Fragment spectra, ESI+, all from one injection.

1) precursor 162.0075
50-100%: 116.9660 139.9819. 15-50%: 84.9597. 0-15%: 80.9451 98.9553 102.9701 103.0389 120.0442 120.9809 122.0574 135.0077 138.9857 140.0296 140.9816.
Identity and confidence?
Likely inorganic or metal-containing ion. Elutes at 0.8 min.

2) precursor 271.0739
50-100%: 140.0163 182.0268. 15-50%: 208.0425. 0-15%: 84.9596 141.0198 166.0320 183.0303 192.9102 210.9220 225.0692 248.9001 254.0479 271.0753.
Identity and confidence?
Likely 3-(Cystein-S-yl)paracetamol, CC(=O)Nc1ccc(O)c(SCC(N)C(=O)O)c1 (C11H14N2O4S, [M+H]+). Elutes at 0.8 min.
Peak formulas, by exact mass: 140.0163 C6H6NOS+ | 166.0320 C8H8NOS+ | 182.0268 C8H8NO2S+ (*Sc1cc(NC(C)=O)ccc1O) | 208.0425 C10H10NO2S+ loss of CH5NO2 | 225.0692 C10H13N2O2S+ loss of CH2O2 | 254.0479 C11H12NO4S+ loss of NH3 | 271.0753 C11H15N2O4S+ precursor
Possible structures for C11H14N2O4S [M+H]+ (probability): 3-(Cystein-S-yl)paracetamol, CC(=O)Nc1ccc(O)c(SCC(N)C(=O)O)c1: 0.76 | other: 0.24

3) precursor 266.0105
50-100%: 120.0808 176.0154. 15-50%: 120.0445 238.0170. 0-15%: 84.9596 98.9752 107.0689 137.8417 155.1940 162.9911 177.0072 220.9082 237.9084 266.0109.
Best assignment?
Reads as iron adduct ion (FeC10H12NO4+). A better scan would help confirm this. Elutes at 0.9 min.

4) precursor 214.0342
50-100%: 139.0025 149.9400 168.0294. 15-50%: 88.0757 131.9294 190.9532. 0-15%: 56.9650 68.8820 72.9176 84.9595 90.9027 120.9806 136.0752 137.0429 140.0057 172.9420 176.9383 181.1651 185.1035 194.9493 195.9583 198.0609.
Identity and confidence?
Tentatively 5-((carboxymethyl)-carbamoyl)furan-2-carboxylic acid, O=C(O)CNC(=O)c1ccc(C(=O)O)o1 (C8H7NO6, [M+H]+). Elutes at 0.9 min.
Peak formulas, by exact mass: 168.0294 C7H6NO4+ loss of CH2O2
Possible structures for C8H7NO6 [M+H]+ (probability): 5-((carboxymethyl)-carbamoyl)furan-2-carboxylic acid, O=C(O)CNC(=O)c1ccc(C(=O)O)o1: 0.65 | other: 0.35

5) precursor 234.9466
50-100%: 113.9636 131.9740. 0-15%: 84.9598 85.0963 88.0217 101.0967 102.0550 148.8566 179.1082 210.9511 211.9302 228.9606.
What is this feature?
Likely inorganic or metal-containing ion. Elutes at 0.9 min.

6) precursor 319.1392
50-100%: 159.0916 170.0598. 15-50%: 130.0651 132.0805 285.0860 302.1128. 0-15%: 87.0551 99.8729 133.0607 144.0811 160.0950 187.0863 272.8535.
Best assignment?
[M+H]+ of C15H18N4O4; probably Trp-Asn, NC(=O)CC(NC(=O)C(N)Cc1c[nH]c2ccccc12)C(=O)O or a near isomer. Elutes at 1.0 min.
Peak formulas, by exact mass: 87.0551 C3H7N2O+ | 130.0651 C9H8N+ | 132.0805 C9H10N+ | 144.0811 C10H10N+ | 159.0916 C10H11N2+ | 170.0598 C11H8NO+ | 187.0863 C11H11N2O+ | 302.1128 C15H16N3O4+ loss of NH3
Possible structures for C15H18N4O4 [M+H]+ (probability): Trp-Asn, NC(=O)CC(NC(=O)C(N)Cc1c[nH]c2ccccc12)C(=O)O: 0.78 | other: 0.22

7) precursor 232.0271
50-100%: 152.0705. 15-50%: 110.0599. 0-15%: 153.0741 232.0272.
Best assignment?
Tentatively Paracetamol sulfate, CC(=O)Nc1ccc(OS(=O)(=O)O)cc1 (C8H9NO5S, [M+H]+). Class: Organic sulfuric acids and derivatives. Elutes at 1.0 min.
Peak formulas, by exact mass: 110.0599 C6H8NO+ | 152.0705 C8H10NO2+ loss of SO3 | 232.0272 C8H10NO5S+ precursor
Possible structures for C8H9NO5S [M+H]+ (probability): Paracetamol sulfate, CC(=O)Nc1ccc(OS(=O)(=O)O)cc1: 0.59 | other: 0.41

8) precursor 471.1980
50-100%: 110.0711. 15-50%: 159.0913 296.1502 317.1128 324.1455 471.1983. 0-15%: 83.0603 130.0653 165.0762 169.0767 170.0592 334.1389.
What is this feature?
[M+H]+ of C22H26N6O6; probably NC(Cc1cnc[nH]1)C(=O)NC(Cc1c[nH]c2ccccc12)C(=O)NC(CCC(=O)O)C(=O)O or a near isomer. Class: Polypeptides. Elutes at 1.0 min.
Peak formulas, by exact mass: 83.0603 C4H7N2+ | 110.0711 C5H8N3+ | 159.0913 C10H11N2+ | 169.0767 C11H9N2+ | 317.1128 C16H17N2O5+ | 324.1455 C17H18N5O2+ | 334.1389 C16H20N3O5+ | 471.1983 C22H27N6O6+ precursor
Possible structures for C22H26N6O6 [M+H]+ (probability): NC(Cc1cnc[nH]1)C(=O)NC(Cc1c[nH]c2ccccc12)C(=O)NC(CCC(=O)O)C(=O)O: 0.77 | other: 0.23

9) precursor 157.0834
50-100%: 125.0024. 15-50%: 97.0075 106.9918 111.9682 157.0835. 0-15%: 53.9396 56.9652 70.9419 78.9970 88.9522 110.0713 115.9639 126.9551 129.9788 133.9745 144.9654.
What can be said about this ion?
Ion formula C6H14NaO3+; adduct and structure open. This ion alone may not settle the call. Much of the strong signal is not assigned to this ion. Elutes at 1.1 min.

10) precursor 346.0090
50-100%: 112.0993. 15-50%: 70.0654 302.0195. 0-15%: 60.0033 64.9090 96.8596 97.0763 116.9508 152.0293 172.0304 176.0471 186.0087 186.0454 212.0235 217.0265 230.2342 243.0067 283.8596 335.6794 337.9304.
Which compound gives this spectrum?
Losses from the precursor: CO2 to 302.0195. Small ions: 97.0763 C5H9N2+, 70.0654 C4H8N+. Elutes at 1.2 min.

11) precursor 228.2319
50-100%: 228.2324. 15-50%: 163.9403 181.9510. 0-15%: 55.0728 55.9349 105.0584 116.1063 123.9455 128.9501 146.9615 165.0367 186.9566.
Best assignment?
Likely inorganic or metal-containing ion. Elutes at 1.2 min.

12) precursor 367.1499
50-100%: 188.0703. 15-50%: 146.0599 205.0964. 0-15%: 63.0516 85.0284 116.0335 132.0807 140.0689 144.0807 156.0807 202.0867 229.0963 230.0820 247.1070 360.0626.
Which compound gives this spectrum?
Tentatively 1-beta-D-Glucopyranosyl-L-tryptophan, NC(Cc1cn(C2OC(CO)C(O)C(O)C2O)c2ccccc12)C(=O)O or a related isomer (C17H22N2O7, [M+H]+). Elutes at 1.2 min.
Peak formulas, by exact mass: 85.0284 C4H5O2+ | 116.0335 C4H6NO3+ | 132.0807 C9H10N+ | 144.0807 C10H10N+ | 146.0599 C9H8NO+ | 156.0807 C11H10N+ | 188.0703 C11H10NO2+ | 202.0867 C12H12NO2+ | 205.0964 C11H13N2O2+ | 229.0963 C13H13N2O2+ | 247.1070 C13H15N2O3+
Possible structures for C17H22N2O7 [M+H]+ (probability): Tryptophan 2-C-mannoside, NC(Cc1c(C2OC(CO)C(O)C(O)C2O)[nH]c2ccccc12)C(=O)O: 0.11 | 1-beta-D-Glucopyranosyl-L-tryptophan, NC(Cc1cn(C2OC(CO)C(O)C(O)C2O)c2ccccc12)C(=O)O: 0.06 | other: 0.83

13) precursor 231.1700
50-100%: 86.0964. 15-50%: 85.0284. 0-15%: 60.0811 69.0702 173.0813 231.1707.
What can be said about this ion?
Likely formula C11H22N2O3 ([M+H]+, ion C11H23N2O3+). Elutes at 1.2 min.
Peak formulas, by exact mass: 69.0702 C5H9+ | 85.0284 C4H5O2+ | 86.0964 C5H12N+ | 231.1707 C11H23N2O3+ precursor
Possible structures for C11H22N2O3 [M+H]+ (probability): H-Ile-Val-OH, CCC(C)C(N)C(=O)NC(C(=O)O)C(C)C: 0.11 | Leucylvaline, CC(C)CC(N)C(=O)NC(C(=O)O)C(C)C: 0.05 | other: 0.84

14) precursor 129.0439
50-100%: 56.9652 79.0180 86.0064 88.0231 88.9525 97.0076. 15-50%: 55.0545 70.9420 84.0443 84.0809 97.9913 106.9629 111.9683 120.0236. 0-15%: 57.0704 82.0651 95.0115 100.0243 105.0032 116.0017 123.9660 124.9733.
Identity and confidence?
Small ions: 84.0443 C4H6NO+, 55.0545 C4H7+. Elutes at 1.3 min.

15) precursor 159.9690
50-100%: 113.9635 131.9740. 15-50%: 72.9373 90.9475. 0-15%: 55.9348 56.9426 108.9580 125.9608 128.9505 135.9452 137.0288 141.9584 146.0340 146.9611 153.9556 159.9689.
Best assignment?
Likely inorganic or metal-containing ion. Elutes at 1.3 min.

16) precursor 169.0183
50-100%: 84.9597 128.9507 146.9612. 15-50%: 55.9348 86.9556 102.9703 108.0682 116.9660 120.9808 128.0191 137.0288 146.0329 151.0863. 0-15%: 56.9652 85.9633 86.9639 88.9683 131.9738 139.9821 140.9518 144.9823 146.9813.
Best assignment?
Likely inorganic or metal-containing ion. Elutes at 1.3 min.

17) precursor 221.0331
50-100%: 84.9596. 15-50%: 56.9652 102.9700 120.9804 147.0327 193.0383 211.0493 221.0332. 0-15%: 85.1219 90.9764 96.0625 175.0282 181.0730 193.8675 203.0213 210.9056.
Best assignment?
Reads as calcium adduct ion (CaC6H13O6+). Elutes at 1.3 min.

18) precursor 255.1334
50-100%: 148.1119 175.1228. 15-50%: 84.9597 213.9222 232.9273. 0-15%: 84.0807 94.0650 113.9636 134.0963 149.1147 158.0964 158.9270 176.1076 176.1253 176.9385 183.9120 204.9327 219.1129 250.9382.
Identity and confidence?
Likely pyrraline, NC(CCCCn1c(C=O)ccc1CO)C(=O)O (C12H18N2O4, [M+H]+). Elutes at 1.3 min.
Peak formulas, by exact mass: 84.0807 C5H10N+ | 94.0650 C6H8N+ | 148.1119 C10H14N+ | 158.0964 C11H12N+ loss of CH7NO4 | 175.1228 C11H15N2+ loss of CH4O4
Possible structures for C12H18N2O4 [M+H]+ (probability): pyrraline, NC(CCCCn1c(C=O)ccc1CO)C(=O)O: 0.81 | other: 0.19

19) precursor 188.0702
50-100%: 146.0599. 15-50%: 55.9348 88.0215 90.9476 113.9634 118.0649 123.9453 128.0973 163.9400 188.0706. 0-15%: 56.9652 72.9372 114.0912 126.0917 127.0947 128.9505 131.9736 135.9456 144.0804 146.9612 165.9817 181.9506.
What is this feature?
Ion formula C11H10NO2+; adduct and structure open. Much of the strong signal is not assigned to this ion. Elutes at 1.3 min.

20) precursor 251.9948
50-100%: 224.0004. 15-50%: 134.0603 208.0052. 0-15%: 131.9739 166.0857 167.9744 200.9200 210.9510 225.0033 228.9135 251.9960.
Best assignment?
Losses from the precursor: CO to 224.0004, CO2 to 208.0052. Elutes at 1.4 min.

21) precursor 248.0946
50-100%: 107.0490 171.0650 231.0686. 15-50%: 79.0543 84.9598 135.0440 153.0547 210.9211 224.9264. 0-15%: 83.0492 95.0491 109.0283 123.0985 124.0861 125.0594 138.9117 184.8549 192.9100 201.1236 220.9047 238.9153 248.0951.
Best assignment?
Best ion formula, uncertain: C10H18NO4S+. Elutes at 1.4 min.
Peak formulas, by exact mass: 79.0543 C6H7+ | 83.0492 C5H7O+ | 95.0491 C6H7O+ | 107.0490 C7H7O+ | 109.0283 C6H5O2+ | 125.0594 C7H9O2+ | 135.0440 C8H7O2+ | 153.0547 C8H9O3+ loss of C2H9NOS | 171.0650 C8H11O4+ loss of C2H7NS | 231.0686 C10H15O4S+ loss of NH3 | 248.0951 C10H18NO4S+ precursor

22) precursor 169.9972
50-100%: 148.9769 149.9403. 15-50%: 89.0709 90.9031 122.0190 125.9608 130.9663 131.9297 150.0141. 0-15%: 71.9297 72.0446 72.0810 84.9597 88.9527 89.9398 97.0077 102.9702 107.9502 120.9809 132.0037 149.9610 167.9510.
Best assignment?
Likely inorganic or metal-containing ion. Elutes at 1.5 min.

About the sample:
Source: Homo sapiens
Instrument: Q Exactive
Dose: dilution factor 1
Material: serum (NIST SRM 1950)
Method: Luna 1.6 um C18 Polar
Extract: 80% ethanol
Title: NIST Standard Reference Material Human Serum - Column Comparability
